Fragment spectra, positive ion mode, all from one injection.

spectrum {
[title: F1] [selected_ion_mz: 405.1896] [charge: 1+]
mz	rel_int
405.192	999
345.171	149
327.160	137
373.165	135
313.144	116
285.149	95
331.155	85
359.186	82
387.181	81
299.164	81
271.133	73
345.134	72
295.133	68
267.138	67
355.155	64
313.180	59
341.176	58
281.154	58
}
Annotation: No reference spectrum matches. Formula candidates: C23H25N4O3+ (91% of fragment height). RT = 451 s

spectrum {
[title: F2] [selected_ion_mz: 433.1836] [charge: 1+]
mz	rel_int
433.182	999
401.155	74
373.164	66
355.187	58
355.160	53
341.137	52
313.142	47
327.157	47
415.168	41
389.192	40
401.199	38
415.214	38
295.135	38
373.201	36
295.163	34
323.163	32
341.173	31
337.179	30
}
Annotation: Ion formula probably C23H29O8+. This scan alone may not settle the call. RT = 459 s

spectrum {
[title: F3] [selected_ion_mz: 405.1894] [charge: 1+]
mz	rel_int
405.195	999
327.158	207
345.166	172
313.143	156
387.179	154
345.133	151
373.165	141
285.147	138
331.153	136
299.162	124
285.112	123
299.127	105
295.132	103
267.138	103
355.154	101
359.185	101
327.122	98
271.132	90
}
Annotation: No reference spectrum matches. Formula: undetermined. Neutral losses: H2O to 387.179. RT = 421 s

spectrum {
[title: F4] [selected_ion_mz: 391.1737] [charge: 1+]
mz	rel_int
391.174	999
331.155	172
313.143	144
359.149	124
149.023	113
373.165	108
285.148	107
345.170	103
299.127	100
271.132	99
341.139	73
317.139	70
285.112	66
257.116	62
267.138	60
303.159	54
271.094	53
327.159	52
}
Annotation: Ion C21H27O7+, likely [M+H]+ of C21H26O7; structure open. RT = 412 s

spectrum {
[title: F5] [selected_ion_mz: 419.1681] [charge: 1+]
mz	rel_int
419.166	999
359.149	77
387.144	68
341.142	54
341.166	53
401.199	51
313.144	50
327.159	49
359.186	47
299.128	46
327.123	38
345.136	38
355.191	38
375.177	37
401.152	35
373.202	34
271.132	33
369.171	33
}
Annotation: Ion formula probably C22H27O8+. This scan alone may not settle the call. RT = 407 s

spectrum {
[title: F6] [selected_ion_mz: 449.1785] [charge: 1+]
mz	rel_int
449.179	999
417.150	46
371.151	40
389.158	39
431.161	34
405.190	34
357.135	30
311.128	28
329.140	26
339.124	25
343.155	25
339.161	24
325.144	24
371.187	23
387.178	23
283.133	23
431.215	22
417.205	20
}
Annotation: Ion formula probably C23H29O9+. This scan alone may not settle the call. RT = 392 s

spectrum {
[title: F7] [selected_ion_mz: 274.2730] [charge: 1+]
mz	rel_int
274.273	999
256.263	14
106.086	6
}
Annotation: Ion formula probably C16H36NO2+. This scan alone may not settle the call. RT = 443 s.
Candidates for C16H32O2 [M+NH4]+, with the chance of each: Palmitic acid, CCCCCCCCCCCCCCCC(=O)O: 27% | other: 73%

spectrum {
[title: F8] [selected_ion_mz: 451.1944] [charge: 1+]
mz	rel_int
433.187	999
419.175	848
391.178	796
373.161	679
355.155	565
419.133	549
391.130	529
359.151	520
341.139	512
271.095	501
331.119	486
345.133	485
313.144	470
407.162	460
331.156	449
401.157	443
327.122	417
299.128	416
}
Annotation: Ion formula probably C23H31O9+. This scan alone may not settle the call. RT = 394 s

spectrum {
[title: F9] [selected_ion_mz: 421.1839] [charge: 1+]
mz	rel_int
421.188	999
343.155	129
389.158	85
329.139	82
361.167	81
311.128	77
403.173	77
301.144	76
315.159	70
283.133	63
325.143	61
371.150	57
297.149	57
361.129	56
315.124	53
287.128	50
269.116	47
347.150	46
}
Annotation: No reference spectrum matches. Formula: undetermined. Neutral losses: H2O to 403.173, CH4O to 389.158. RT = 414 s

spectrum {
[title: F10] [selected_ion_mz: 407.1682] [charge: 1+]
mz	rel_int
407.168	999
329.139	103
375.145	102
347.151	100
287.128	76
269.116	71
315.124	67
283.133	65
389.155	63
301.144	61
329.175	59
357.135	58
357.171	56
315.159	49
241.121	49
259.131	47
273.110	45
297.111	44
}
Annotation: Ion formula probably C21H27O8+. This scan alone may not settle the call. RT = 402 s

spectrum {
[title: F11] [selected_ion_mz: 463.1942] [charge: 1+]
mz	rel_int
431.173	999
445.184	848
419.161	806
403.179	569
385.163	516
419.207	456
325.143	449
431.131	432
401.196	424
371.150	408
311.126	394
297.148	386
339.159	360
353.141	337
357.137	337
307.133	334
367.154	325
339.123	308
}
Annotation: The ion is C24H31O9+. This scan alone may not settle the call. RT = 391 s

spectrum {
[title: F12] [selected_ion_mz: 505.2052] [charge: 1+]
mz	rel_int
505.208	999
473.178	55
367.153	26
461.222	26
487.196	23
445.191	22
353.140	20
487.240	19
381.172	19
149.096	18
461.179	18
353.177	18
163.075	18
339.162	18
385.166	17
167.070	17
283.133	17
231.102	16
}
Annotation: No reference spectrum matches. Formula: undetermined. Neutral losses: CH4O to 473.178. Low-mass fragments fit 167.070 C9H11O3+, 149.096 C10H13O+. RT = 428 s

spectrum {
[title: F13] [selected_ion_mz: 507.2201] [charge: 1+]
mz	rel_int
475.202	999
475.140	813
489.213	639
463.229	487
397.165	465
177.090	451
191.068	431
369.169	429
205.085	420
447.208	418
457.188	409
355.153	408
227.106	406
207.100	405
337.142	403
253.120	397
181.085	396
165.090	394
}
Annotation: Ion formula probably C26H35O10+. This scan alone may not settle the call. RT = 457 s

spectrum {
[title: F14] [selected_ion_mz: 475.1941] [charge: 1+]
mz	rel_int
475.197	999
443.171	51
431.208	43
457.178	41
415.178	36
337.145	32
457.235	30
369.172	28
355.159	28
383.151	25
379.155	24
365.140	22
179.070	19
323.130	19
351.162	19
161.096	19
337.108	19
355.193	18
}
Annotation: Ion formula probably C25H31O9+. This scan alone may not settle the call. RT = 414 s

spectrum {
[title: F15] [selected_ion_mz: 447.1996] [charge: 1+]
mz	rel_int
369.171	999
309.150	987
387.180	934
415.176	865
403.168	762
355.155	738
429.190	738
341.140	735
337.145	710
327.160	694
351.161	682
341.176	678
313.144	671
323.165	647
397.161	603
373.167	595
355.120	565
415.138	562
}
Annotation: Ion formula probably C24H31O8+. This scan alone may not settle the call. RT = 424 s

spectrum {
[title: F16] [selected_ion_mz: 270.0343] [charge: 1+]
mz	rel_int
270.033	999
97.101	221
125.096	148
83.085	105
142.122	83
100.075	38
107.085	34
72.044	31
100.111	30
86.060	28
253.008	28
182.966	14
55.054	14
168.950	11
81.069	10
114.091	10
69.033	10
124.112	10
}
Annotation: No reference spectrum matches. Formula candidates: C12H13ClNO2S+ (84% of fragment height). If right, neutral C12H12ClNO2S, [M+H]+. Neutral losses: NH3 to 253.008. Low-mass fragments fit 72.044 C3H6NO+, 55.054 C4H7+. RT = 410 s

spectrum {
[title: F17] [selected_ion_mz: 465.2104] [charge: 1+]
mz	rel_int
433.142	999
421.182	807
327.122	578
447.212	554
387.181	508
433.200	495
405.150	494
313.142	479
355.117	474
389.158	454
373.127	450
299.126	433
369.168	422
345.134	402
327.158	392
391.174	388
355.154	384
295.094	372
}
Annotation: Ion formula probably C24H33O9+. This scan alone may not settle the call. RT = 408 s

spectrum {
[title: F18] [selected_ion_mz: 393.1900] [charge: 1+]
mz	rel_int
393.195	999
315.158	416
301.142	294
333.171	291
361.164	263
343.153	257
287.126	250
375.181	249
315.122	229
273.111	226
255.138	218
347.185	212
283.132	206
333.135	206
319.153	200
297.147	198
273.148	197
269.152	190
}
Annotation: Ion C21H29O7+, likely [M+H]+ of C21H28O7; structure open. RT = 429 s

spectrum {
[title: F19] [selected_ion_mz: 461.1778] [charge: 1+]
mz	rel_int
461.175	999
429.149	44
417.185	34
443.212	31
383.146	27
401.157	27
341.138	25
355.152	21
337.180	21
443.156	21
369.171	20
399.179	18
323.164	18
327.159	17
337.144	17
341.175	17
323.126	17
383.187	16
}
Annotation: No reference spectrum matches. Formula: undetermined. Neutral losses: CH4O to 429.149, C2H4O2 to 401.157. RT = 394 s

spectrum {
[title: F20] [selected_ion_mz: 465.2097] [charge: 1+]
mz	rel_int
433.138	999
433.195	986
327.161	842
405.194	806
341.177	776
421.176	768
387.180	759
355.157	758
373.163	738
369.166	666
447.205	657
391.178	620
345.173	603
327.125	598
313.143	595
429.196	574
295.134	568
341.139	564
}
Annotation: Ion formula probably C24H33O9+. This scan alone may not settle the call. RT = 439 s

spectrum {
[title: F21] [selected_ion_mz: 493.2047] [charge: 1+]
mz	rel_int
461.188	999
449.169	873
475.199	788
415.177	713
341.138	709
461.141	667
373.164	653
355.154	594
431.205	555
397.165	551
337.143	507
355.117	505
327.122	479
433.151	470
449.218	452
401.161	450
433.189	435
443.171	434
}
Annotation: The ion is C25H33O10+. This scan alone may not settle the call. RT = 400 s

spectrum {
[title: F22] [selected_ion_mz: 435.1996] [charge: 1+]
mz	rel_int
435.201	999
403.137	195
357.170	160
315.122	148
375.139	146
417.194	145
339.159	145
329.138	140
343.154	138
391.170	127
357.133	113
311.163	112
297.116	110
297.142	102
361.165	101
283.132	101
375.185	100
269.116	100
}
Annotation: Ion C23H31O8+, likely [M+H]+ of C23H30O8; structure open. RT = 398 s

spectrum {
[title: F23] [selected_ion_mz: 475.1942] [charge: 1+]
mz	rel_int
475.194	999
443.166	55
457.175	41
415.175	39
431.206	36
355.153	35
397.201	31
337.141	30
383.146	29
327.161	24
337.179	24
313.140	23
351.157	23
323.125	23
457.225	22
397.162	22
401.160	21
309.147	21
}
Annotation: Ion formula probably C25H31O9+. Another ion of the same compound would help confirm this. RT = 437 s

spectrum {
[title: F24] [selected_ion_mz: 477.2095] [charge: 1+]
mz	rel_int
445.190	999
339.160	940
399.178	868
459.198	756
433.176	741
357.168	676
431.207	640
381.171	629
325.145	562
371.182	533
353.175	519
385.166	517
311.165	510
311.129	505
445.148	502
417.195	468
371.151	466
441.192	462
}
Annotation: The ion is C25H33O9+. This scan alone may not settle the call. RT = 442 s

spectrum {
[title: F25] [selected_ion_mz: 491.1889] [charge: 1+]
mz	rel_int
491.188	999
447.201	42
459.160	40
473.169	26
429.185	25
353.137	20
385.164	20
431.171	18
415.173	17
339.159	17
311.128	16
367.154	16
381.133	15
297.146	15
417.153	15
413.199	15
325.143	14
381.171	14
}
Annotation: Ion formula probably C23H32NaO10+. This scan alone may not settle the call. RT = 397 s

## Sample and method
Source given for the study: environmental samples
MS platform: Q Exactive
Run details: setting: Eastern Tropical North Pacific, deep water (>500 m); material: deep seawater dissolved organic matter
Project: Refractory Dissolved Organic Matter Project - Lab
Tags: dissolved organic matter
